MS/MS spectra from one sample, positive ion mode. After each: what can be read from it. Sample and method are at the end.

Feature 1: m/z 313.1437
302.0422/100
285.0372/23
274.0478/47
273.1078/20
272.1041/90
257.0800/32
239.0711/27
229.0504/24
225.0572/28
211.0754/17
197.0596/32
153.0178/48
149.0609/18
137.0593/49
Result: Likely formula C19H20O4 ([M+H]+, ion C19H21O4+). Retention 5.1 min.
Fragment ions: 137.0593 = C8H9O2+ | 153.0178 = C7H5O4+ | 197.0596 = C13H9O2+ | 211.0754 = C14H11O2+ | 229.0504 = C13H9O4+ (C6H12 lost) | 239.0711 = C15H11O3+ (C4H10O lost) | 257.0800 = C15H13O4+ (C4H8 lost) | 272.1041 = C16H16O4+•

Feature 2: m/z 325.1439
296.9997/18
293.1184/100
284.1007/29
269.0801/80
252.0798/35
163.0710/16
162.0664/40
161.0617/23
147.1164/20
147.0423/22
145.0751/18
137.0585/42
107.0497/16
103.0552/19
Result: Tentative composition C20H21O4+. Retention 5.1 min.

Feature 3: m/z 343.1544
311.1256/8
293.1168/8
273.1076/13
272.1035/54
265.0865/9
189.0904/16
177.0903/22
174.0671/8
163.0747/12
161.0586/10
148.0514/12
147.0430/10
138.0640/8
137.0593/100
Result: Likely formula C20H22O5 ([M+H]+, ion C20H23O5+). Retention 5.1 min.
Fragment ions: 137.0593 = C8H9O2+ | 148.0514 = C9H8O2+• | 163.0747 = C10H11O2+ | 177.0903 = C11H13O2+ | 189.0904 = C12H13O2+ | 265.0865 = C17H13O3+ (C3H10O2 lost) | 272.1035 = C16H16O4+• | 293.1168 = C19H17O3+ (CH6O2 lost)

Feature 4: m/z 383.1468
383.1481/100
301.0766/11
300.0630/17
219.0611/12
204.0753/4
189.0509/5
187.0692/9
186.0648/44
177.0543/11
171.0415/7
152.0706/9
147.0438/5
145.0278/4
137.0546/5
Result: Likely formula C20H24O6 ([M+Na]+, ion C20H24NaO6+). Retention 5.1 min.

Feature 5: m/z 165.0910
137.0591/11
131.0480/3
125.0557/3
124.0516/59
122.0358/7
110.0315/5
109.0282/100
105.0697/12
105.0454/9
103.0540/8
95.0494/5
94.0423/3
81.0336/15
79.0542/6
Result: Composition C10H13O2+; not identified further. Retention 5.2 min.
Fragment ions: 79.0542 = C6H7+ (C4H6O2 lost) | 81.0336 = C5H5O+ (C5H8O lost) | 95.0494 = C6H7O+ (C4H6O lost) | 103.0540 = C8H7+ (C2H6O2 lost) | 105.0697 = C8H9+ (C2H4O2 lost) | 109.0282 = C6H5O2+ (C4H8 lost) | 124.0516 = C7H8O2+• | 137.0591 = C8H9O2+ (C2H4 lost)

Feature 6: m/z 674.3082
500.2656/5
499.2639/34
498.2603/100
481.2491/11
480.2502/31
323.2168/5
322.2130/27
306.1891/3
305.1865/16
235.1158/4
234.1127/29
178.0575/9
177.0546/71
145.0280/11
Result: [M+H]+ of C37H43N3O9; best candidate, uncertain: N(1),N(5),N(10)-triferuloyl spermidine, COc1cc(C=CC(=O)NCCCCN(CCCNC(=O)C=Cc2ccc(O)c(OC)c2)C(=O)C=Cc2ccc(O)c(OC)c2)ccc1O. Retention 5.0 min.
Fragment ions: 145.0280 = C9H5O2+ | 177.0546 = C10H9O3+ | 234.1127 = C13H16NO3+ | 305.1865 = C17H25N2O3+ | 322.2130 = C17H28N3O3+ | 481.2491 = C31H33N2O3+ | 498.2603 = C27H36N3O6+
Candidates for C37H43N3O9 [M+H]+, with the chance of each: N(1),N(5),N(10)-triferuloyl spermidine, COc1cc(C=CC(=O)NCCCCN(CCCNC(=O)C=Cc2ccc(O)c(OC)c2)C(=O)C=Cc2ccc(O)c(OC)c2)ccc1O, p=54% | COc1cc(C=CC(=O)C(CCCNCCCN)N(C(=O)C=Cc2ccc(O)c(OC)c2)C(=O)C=Cc2ccc(O)c(OC)c2)ccc1O, p=4% | not listed, p=42%

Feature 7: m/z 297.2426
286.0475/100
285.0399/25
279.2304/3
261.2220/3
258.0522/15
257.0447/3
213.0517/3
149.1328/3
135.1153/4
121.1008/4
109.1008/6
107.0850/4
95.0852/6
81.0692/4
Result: Tentative composition C18H33O3+. Some main peaks are unassigned, so the spectrum may be mixed. Retention 5.1 min.

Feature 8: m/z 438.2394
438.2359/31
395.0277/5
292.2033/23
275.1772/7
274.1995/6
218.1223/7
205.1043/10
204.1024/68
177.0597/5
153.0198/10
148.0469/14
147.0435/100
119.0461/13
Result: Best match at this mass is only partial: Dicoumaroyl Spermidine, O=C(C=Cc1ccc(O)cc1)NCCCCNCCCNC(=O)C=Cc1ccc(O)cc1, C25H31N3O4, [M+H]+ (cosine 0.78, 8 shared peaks). No confident formula. Retention 4.9 min.

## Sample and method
Source given for the study: food metagenome
Acquired on: maXis
Preparation in this study: Ethanol extraction of food and beverage samples; C18 reversed-phase UHPLC; Bruker maXis Impact Q-TOF; positive polarity LC-MS/MS with ramped collision energies.
Run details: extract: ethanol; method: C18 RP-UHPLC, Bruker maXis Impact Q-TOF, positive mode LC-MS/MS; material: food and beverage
Data set: Global Foodomics dataset 3500
MassIVE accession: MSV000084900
